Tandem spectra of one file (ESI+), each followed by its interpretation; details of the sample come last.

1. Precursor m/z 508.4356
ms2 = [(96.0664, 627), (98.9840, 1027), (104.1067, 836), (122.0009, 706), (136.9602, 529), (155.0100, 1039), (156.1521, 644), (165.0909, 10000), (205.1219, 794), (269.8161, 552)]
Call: C31H58NO4+; most likely C31H54O4 as [M+NH4]+. No structure assigned. Likely class: Prenol lipids. This scan alone may not settle the call. Retention 9.2 min.
Peak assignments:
165.0909 = C10H13O2+
205.1219 = C13H17O2+

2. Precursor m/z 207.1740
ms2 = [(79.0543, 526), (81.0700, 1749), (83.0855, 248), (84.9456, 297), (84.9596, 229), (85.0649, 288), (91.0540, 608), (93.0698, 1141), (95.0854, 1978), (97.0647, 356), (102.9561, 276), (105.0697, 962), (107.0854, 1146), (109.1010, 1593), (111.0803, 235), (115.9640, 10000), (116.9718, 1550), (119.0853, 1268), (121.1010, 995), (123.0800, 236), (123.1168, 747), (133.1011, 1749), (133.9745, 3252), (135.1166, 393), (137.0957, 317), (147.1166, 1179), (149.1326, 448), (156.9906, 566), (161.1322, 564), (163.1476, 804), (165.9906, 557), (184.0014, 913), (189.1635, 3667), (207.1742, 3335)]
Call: C14H23O+; most likely C14H22O as [M+H]+. No structure assigned. Retention 9.2 min.
Peak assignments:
79.0543 = C6H7+ (C8H16O lost)
81.0700 = C6H9+ (C8H14O lost)
91.0540 = C7H7+ (C7H16O lost)
93.0698 = C7H9+ (C7H14O lost)
95.0854 = C7H11+ (C7H12O lost)
105.0697 = C8H9+ (C6H14O lost)
107.0854 = C8H11+ (C6H12O lost)
109.1010 = C8H13+ (C6H10O lost)
119.0853 = C9H11+ (C5H12O lost)
121.1010 = C9H13+ (C5H10O lost)
123.1168 = C9H15+ (C5H8O lost)
133.1011 = C10H13+ (C4H10O lost)
147.1166 = C11H15+ (C3H8O lost)
149.1326 = C11H17+ (C3H6O lost)
161.1322 = C12H17+ (C2H6O lost)
163.1476 = C12H19+ (C2H4O lost)
189.1635 = C14H21+ (H2O lost)
207.1742 = C14H23O+ precursor

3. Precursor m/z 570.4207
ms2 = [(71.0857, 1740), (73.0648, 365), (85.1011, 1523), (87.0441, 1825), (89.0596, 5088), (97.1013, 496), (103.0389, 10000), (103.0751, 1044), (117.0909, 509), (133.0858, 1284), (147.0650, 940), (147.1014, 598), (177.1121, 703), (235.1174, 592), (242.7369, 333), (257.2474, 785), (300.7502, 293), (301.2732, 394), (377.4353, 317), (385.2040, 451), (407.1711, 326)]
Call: [M+NH4]+ of C28H56O10; a weak lead is CCCCCCCCCCCCOCCOCCOCCOCCOCCOCCOCCOCC(=O)O or something close to it. Likely class: Carboxylic acids and derivatives. Retention 8.8 min.
Peak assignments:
71.0857 = C5H11+
85.1011 = C6H13+
87.0441 = C4H7O2+
89.0596 = C4H9O2+
97.1013 = C7H13+
103.0389 = C4H7O3+
103.0751 = C5H11O2+
117.0909 = C6H13O2+
133.0858 = C6H13O3+
147.0650 = C6H11O4+
147.1014 = C7H15O3+
177.1121 = C8H17O4+
235.1174 = C10H19O6+
257.2474 = C16H33O2+
Ranked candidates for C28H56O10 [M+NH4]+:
CCCCCCCCCCCCOCCOCCOCCOCCOCCOCCOCCOCC(=O)O: 0.33
not listed: 0.67

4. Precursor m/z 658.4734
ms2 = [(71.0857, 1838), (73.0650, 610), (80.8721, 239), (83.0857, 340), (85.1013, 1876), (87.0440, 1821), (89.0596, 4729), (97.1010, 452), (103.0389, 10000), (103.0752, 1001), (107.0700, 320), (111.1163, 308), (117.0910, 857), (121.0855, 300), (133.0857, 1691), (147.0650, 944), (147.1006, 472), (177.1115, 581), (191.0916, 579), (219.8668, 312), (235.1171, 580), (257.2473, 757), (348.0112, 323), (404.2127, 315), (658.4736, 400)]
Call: [M+NH4]+ of C32H64O12; a weak lead is CCCCCCCCCCCCOCCOCCOCCOCCOCCOCCOCCOCCOCCOCC(=O)O or something close to it. Likely class: Carboxylic acids and derivatives. Retention 8.8 min.
Peak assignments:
71.0857 = C5H11+
73.0650 = C4H9O+
85.1013 = C6H13+
87.0440 = C4H7O2+
89.0596 = C4H9O2+
97.1010 = C7H13+
103.0389 = C4H7O3+
103.0752 = C5H11O2+
117.0910 = C6H13O2+
133.0857 = C6H13O3+
147.0650 = C6H11O4+
147.1006 = C7H15O3+
177.1115 = C8H17O4+
191.0916 = C8H15O5+
235.1171 = C10H19O6+
257.2473 = C16H33O2+
658.4736 = C32H68NO12+ precursor
Ranked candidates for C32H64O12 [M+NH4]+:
CCCCCCCCCCCCOCCOCCOCCOCCOCCOCCOCCOCCOCCOCC(=O)O: 0.36
not listed: 0.64

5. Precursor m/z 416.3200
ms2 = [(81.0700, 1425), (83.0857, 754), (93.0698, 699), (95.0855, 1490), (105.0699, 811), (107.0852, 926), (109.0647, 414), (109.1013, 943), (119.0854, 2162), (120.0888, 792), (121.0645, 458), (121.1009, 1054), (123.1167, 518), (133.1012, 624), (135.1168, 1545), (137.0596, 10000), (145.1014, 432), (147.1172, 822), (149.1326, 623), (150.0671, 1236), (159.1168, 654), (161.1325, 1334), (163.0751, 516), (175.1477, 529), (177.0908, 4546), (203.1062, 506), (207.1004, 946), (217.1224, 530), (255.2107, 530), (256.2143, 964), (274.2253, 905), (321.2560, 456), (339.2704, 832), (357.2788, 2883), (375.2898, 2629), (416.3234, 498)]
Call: Small ions: 161.1325 C12H17+, 159.1168 C12H15+, 149.1326 C11H17+, 147.1172 C11H15+, 137.0596 C8H9O2+, 135.1168 C10H15+, 133.1012 C10H13+, 123.1167 C9H15+, 121.1009 C9H13+, 119.0854 C9H11+, 109.1013 C8H13+, 107.0852 C8H11+, 105.0699 C8H9+, 95.0855 C7H11+, 93.0698 C7H9+, 83.0857 C6H11+, 81.0700 C6H9+. Ranked ion formulas (unconfirmed): C23H46NO3S+ (72% of fragment height). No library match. Retention 9.0 min.

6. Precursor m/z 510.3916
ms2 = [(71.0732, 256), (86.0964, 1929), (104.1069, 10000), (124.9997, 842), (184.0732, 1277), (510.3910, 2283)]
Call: Likely the lipid LPC O-18:0 (C26H56NO6P, [M+H]+). Retention 9.0 min.
Peak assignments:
86.0964 = C5H12N+
104.1069 = C5H14NO+
124.9997 = C2H6O4P+
184.0732 = C5H15NO4P+
510.3910 = C26H57NO6P+ precursor

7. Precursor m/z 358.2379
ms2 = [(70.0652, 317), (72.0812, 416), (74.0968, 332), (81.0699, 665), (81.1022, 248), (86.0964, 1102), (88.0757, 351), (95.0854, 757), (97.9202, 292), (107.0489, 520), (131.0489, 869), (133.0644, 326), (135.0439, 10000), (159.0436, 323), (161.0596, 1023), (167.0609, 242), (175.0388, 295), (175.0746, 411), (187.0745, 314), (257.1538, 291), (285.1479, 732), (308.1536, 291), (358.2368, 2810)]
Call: [M+H]+ of C22H31NO3; a weak lead is CC(C)CNC(=O)C=CCCCCCCC=Cc1ccc2c(c1)OCO2 or something close to it. Likely class: Benzodioxoles. Retention 8.8 min.
Peak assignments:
72.0812 = C4H10N+
81.0699 = C6H9+
86.0964 = C5H12N+
95.0854 = C7H11+
107.0489 = C7H7O+
131.0489 = C9H7O+
135.0439 = C8H7O2+
161.0596 = C10H9O2+ (C12H23NO lost)
175.0746 = C11H11O2+ (C11H21NO lost)
285.1479 = C18H21O3+ (C4H11N lost)
358.2368 = C22H32NO3+ precursor
Ranked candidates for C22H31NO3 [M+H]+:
CC(C)CNC(=O)C=CCCCCCCC=Cc1ccc2c(c1)OCO2: 0.39
11-(1,3-benzodioxol-5-yl)-N-butan-2-ylundeca-2,10-dienamide, CCC(C)NC(=O)C=CCCCCCCC=Cc1ccc2c(c1)OCO2: 0.03
not listed: 0.58

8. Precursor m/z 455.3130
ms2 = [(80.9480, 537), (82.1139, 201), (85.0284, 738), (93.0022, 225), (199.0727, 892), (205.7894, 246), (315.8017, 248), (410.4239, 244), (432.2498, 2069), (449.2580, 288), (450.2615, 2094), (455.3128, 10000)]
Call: The ion is C27H44NaO4+. This ion alone may not settle the call. Retention 9.0 min.

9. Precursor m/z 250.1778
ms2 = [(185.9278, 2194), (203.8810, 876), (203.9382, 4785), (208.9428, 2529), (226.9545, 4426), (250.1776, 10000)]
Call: Likely inorganic or metal-containing ion. Retention 9.1 min.

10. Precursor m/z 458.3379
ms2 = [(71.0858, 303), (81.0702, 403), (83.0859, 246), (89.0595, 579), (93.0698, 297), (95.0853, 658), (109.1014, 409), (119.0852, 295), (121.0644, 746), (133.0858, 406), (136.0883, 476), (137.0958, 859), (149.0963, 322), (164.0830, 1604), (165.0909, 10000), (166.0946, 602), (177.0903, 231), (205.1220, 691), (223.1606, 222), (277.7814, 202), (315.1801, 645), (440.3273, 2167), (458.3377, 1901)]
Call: Mass differences fit H2O to 440.3273. Ranked ion formulas (unconfirmed): C27H44N3O3+ (88% of fragment height); C25H49NO4P+ (88% of fragment height). Top candidate: [M+H]+ of C27H43N3O3. If C27H44N3O3+: peaks explained: 440.3273 C27H42N3O2+, 205.1220 C13H17O2+, 165.0909 C10H13O2+, 137.0958 C9H13O+, 121.0644 C8H9O+, 109.1014 C8H13+, 95.0853 C7H11+, 81.0702 C6H9+. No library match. Retention 8.9 min.

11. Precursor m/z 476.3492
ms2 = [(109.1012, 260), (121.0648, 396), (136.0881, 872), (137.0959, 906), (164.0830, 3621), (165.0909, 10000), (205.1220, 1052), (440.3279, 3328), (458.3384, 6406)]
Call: Mass differences fit H2O to 458.3384, 2 H2O to 440.3279. Ranked ion formulas (unconfirmed): C27H46N3O4+ (95% of fragment height). Top candidate: [M+H]+ of C27H45N3O4. If C27H46N3O4+: peaks explained: 458.3384 C27H44N3O3+, 440.3279 C27H42N3O2+, 205.1220 C13H17O2+, 165.0909 C10H13O2+, 137.0959 C9H13O+. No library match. Retention 8.9 min.

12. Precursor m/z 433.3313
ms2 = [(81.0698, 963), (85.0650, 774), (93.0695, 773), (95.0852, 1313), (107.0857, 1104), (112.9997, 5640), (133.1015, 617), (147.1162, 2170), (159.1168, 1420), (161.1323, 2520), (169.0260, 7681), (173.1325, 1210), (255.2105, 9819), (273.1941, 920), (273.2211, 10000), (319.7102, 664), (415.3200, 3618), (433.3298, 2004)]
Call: [M+H]+ of C27H44O4; a weak lead is Barbourgenin, CC1C2C(CC3C4CCC5CC(O)CCC5(C)C4CCC32C)OC12CCC(CO)CO2 or something close to it. Retention 9.1 min.
Peak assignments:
81.0698 = C6H9+
85.0650 = C5H9O+
93.0695 = C7H9+
95.0852 = C7H11+
107.0857 = C8H11+
133.1015 = C10H13+
147.1162 = C11H15+
159.1168 = C12H15+
161.1323 = C12H17+
173.1325 = C13H17+
255.2105 = C19H27+ (C8H18O4 lost)
273.2211 = C19H29O+ (C8H16O3 lost)
415.3200 = C27H43O3+ (H2O lost)
433.3298 = C27H45O4+ precursor
Ranked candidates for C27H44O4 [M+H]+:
Barbourgenin, CC1C2C(CC3C4CCC5CC(O)CCC5(C)C4CCC32C)OC12CCC(CO)CO2: 0.08
CC1COC(C2(O)OC3CC4C5CCC6CC(O)CCC6(C)C5CCC4(C)C3C2C)C1: 0.03
not listed: 0.89

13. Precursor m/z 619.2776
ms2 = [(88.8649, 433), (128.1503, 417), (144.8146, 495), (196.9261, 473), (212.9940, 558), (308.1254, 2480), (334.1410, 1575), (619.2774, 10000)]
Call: [M+Na]+ of C36H40N2O6; a weak lead is O=C(C1C(C=CC=Cc2ccc3c(c2)OCO3)C(C=Cc2ccc3c(c2)OCO3)C1C(=O)N1CCCCC1)N1CCCCC1 or something close to it. Likely class: Benzodioxoles. This ion alone may not settle the call. Retention 8.7 min.
Peak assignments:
308.1254 = C17H19NNaO3+
334.1410 = C19H21NNaO3+
619.2774 = C36H40N2NaO6+ precursor

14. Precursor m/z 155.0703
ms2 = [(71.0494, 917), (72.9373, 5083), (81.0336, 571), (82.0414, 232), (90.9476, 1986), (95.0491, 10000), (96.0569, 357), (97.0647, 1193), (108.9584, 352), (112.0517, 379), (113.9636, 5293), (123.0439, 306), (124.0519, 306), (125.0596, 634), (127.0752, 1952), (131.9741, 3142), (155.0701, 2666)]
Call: The ion is C8H11O3+. Retention 8.9 min.

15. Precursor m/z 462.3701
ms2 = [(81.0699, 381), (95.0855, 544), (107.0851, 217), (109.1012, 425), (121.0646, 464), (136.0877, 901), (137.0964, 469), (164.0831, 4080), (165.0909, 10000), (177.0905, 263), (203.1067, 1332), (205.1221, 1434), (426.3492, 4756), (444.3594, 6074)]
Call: Mass differences fit H2O to 444.3594, 2 H2O to 426.3492. Ranked ion formulas (unconfirmed): C25H53NO4P+ (98% of fragment height). Top candidate: [M+H]+ of C25H52NO4P. If C25H53NO4P+: fragment formulas: 444.3594 C25H51NO3P+, 137.0964 C9H13O+, 121.0646 C8H9O+, 109.1012 C8H13+, 95.0855 C7H11+. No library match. Retention 9.2 min.

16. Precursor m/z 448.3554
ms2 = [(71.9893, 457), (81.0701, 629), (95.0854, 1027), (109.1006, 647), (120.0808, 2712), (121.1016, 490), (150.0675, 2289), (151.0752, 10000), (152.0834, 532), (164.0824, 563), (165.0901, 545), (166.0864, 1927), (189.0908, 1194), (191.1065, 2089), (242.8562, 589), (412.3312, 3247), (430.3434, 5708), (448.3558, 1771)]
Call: Small ions: 166.0864 C9H12NO2+, 120.0808 C8H10N+, 95.0854 C7H11+, 81.0701 C6H9+. Commonly read as 120.0808 (phenylalanine immonium), though other structures fit. No confident formula. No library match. Retention 9.0 min.

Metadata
Organisms in the study include: Homo sapiens, Solanum lycopersicum
Instrument: Q Exactive
Preparation in this study: Extraction in 70/30 MeOH/water, Oasis HLB SPE, resuspended with amitriptyline internal standard. UHPLC Kinetex C18 or C18 polar column, water/acetonitrile with formic acid, Q Exactive positive mode, data-dependent MS2.
Sample metadata: extract: 70/30 methanol/water, SPE; group: mixture percent fecal 1_fecal 2_tomato_serum: 0_50_0_50; material: mixture of extracts; method: C18-polar chromatography, positive mode, Q Exactive
Project: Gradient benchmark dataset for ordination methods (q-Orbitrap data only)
